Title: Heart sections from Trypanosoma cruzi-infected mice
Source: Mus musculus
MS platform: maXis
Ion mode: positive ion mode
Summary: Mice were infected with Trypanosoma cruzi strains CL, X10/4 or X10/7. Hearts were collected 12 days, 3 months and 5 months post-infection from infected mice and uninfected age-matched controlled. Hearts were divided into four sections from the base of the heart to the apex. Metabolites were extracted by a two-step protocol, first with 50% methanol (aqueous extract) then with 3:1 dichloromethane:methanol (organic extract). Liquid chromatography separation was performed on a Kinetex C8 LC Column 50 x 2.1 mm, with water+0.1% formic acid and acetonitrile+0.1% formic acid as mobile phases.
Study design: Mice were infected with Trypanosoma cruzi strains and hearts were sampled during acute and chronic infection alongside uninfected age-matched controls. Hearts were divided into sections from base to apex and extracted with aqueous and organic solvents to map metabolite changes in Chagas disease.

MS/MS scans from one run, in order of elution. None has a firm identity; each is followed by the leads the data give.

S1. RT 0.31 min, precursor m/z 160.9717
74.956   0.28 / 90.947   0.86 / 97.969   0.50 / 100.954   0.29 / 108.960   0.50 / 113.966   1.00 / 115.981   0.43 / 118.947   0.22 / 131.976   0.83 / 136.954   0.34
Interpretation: Likely inorganic or metal-containing ion.

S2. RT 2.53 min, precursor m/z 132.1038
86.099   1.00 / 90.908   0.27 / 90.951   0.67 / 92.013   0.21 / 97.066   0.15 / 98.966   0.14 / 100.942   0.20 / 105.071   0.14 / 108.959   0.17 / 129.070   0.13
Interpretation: Neutral losses: H2O + NH3 to 97.066, CH2O2 to 86.099. Formula: undetermined. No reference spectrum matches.

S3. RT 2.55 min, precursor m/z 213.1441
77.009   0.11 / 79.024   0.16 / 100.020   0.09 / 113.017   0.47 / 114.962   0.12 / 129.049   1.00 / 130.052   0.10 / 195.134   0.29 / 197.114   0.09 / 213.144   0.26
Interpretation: Neutral losses: H2O to 195.134. Ranked ion formulas (unconfirmed): C11H21N2S+ (34% of fragment height). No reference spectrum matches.

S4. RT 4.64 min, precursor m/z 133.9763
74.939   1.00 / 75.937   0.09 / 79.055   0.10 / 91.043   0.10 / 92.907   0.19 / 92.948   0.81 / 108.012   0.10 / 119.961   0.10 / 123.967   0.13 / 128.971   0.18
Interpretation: Likely inorganic or metal-containing ion.
